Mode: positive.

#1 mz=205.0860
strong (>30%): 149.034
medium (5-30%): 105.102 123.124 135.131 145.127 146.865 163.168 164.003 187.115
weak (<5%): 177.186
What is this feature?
Best ion formula, uncertain: C12H13O3+. This scan alone may not settle the call. Much of the strong signal is not assigned to this ion. Eluted at 0.6 min.

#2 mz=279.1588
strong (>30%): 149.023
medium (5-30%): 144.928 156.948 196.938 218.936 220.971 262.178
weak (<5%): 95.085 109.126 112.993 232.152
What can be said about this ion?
Ion C16H23O4+, likely [M+H]+ of C16H22O4; structure open. Class: Benzene and substituted derivatives. (p = 0.94). Eluted at 0.7 min.
Candidates for C16H22O4 [M+H]+, with the chance of each: Dibutyl phthalate, CCCCOC(=O)c1ccccc1C(=O)OCCCC (30%); Diisobutyl phthalate, CC(C)COC(=O)c1ccccc1C(=O)OCC(C)C (11%); MEHP, CCCCC(CC)COC(=O)c1ccccc1C(=O)O (8%); Octyl hydrogen phthalate, CCCCCCCCOC(=O)c1ccccc1C(=O)O (5%); something else (46%)

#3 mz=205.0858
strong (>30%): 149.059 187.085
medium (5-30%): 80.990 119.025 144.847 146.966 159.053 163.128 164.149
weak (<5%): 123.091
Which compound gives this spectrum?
Best ion formula, uncertain: C12H13O3+. This scan alone may not settle the call. (p = 0.79). Eluted at 0.8 min.

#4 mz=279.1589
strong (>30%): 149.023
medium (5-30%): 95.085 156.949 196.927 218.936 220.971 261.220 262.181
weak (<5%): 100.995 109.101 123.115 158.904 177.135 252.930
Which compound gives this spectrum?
Ion C16H23O4+, likely [M+H]+ of C16H22O4; structure open. Class: Benzene and substituted derivatives. (p = 0.93). Eluted at 0.9 min.
Candidates for C16H22O4 [M+H]+, with the chance of each: Dibutyl phthalate, CCCCOC(=O)c1ccccc1C(=O)OCCCC (30%); Diisobutyl phthalate, CC(C)COC(=O)c1ccccc1C(=O)OCC(C)C (11%); MEHP, CCCCC(CC)COC(=O)c1ccccc1C(=O)O (8%); Octyl hydrogen phthalate, CCCCCCCCOC(=O)c1ccccc1C(=O)O (5%); something else (46%)

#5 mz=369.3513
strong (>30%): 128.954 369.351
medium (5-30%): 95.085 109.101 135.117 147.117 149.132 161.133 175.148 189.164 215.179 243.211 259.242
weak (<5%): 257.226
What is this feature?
[M+H-H2O]+ of C27H46O; best candidate, uncertain: Cholesterol, CC(C)CCCC(C)C1CCC2C3CC=C4CC(O)CCC4(C)C3CCC12C. Class: Steroids and steroid derivatives. (p = 0.59). Eluted at 0.9 min.
Candidates for C27H46O [M+H-H2O]+, with the chance of each: Cholesterol, CC(C)CCCC(C)C1CCC2C3CC=C4CC(O)CCC4(C)C3CCC12C (59%); something else (41%)

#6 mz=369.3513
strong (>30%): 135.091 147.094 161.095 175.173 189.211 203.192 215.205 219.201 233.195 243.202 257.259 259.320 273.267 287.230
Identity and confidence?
Ion formula C27H45+; adduct and structure open. This scan alone may not settle the call. Much of the strong signal is not assigned to this ion. Eluted at 1.0 min.

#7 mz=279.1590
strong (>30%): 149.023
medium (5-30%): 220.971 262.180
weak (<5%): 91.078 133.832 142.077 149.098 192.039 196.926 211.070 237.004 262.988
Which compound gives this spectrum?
Ion C16H23O4+, likely [M+H]+ of C16H22O4; structure open. Class: Benzene and substituted derivatives. (p = 0.95). Eluted at 1.3 min.
Candidates for C16H22O4 [M+H]+, with the chance of each: Dibutyl phthalate, CCCCOC(=O)c1ccccc1C(=O)OCCCC (30%); Diisobutyl phthalate, CC(C)COC(=O)c1ccccc1C(=O)OCC(C)C (11%); MEHP, CCCCC(CC)COC(=O)c1ccccc1C(=O)O (8%); Octyl hydrogen phthalate, CCCCCCCCOC(=O)c1ccccc1C(=O)O (5%); something else (46%)

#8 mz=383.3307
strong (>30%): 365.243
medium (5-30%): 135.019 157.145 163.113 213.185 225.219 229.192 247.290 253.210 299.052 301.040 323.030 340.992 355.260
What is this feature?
Low-mass fragments fit 157.145 C7H17N4+. Eluted at 1.4 min.

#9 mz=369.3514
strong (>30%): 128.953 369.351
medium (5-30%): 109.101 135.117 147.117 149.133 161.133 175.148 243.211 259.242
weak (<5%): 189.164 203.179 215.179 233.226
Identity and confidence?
[M+H-H2O]+ of C27H46O; best candidate, uncertain: Cholesterol, CC(C)CCCC(C)C1CCC2C3CC=C4CC(O)CCC4(C)C3CCC12C. Class: Steroids and steroid derivatives. (p = 0.59). Eluted at 1.4 min.
Candidates for C27H46O [M+H-H2O]+, with the chance of each: Cholesterol, CC(C)CCCC(C)C1CCC2C3CC=C4CC(O)CCC4(C)C3CCC12C (59%); something else (41%)

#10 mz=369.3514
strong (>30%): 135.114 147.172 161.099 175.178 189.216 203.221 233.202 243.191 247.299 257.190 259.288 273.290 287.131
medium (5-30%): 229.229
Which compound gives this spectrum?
Ion formula C27H45+; adduct and structure open. This scan alone may not settle the call. Much of the strong signal is not assigned to this ion. Eluted at 1.4 min.

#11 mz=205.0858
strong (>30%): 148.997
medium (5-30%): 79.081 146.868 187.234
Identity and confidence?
Best ion formula, uncertain: C12H13O3+. This scan alone may not settle the call. Much of the strong signal is not assigned to this ion. Eluted at 1.4 min.

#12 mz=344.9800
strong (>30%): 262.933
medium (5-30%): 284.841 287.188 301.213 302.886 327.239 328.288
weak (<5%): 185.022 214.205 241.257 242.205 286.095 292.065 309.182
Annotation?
Reads as inorganic or metal-containing ion. This scan alone may not settle the call. (p = 0.78). Eluted at 1.5 min.

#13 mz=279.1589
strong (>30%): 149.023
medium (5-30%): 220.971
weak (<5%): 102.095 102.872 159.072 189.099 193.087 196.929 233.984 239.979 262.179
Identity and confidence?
Ion C16H23O4+, likely [M+H]+ of C16H22O4; structure open. Class: Benzene and substituted derivatives. (p = 0.95). Eluted at 1.5 min.
Candidates for C16H22O4 [M+H]+, with the chance of each: Dibutyl phthalate, CCCCOC(=O)c1ccccc1C(=O)OCCCC (30%); Diisobutyl phthalate, CC(C)COC(=O)c1ccccc1C(=O)OCC(C)C (11%); MEHP, CCCCC(CC)COC(=O)c1ccccc1C(=O)O (8%); Octyl hydrogen phthalate, CCCCCCCCOC(=O)c1ccccc1C(=O)O (5%); something else (46%)

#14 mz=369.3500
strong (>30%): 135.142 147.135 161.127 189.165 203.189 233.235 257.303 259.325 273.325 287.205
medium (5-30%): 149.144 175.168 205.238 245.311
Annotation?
Ion formula C27H45+; adduct and structure open. This scan alone may not settle the call. Much of the strong signal is not assigned to this ion. Eluted at 1.6 min.

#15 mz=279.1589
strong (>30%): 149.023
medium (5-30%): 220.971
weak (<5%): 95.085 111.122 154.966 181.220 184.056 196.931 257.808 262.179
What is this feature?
Ion C16H23O4+, likely [M+H]+ of C16H22O4; structure open. Class: Benzene and substituted derivatives. (p = 0.96). Eluted at 1.7 min.
Candidates for C16H22O4 [M+H]+, with the chance of each: Dibutyl phthalate, CCCCOC(=O)c1ccccc1C(=O)OCCCC (30%); Diisobutyl phthalate, CC(C)COC(=O)c1ccccc1C(=O)OCC(C)C (11%); MEHP, CCCCC(CC)COC(=O)c1ccccc1C(=O)O (8%); Octyl hydrogen phthalate, CCCCCCCCOC(=O)c1ccccc1C(=O)O (5%); something else (46%)

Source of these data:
Organism or sample type: Homo sapiens
Acquired on: LTQ Velos ETD
Study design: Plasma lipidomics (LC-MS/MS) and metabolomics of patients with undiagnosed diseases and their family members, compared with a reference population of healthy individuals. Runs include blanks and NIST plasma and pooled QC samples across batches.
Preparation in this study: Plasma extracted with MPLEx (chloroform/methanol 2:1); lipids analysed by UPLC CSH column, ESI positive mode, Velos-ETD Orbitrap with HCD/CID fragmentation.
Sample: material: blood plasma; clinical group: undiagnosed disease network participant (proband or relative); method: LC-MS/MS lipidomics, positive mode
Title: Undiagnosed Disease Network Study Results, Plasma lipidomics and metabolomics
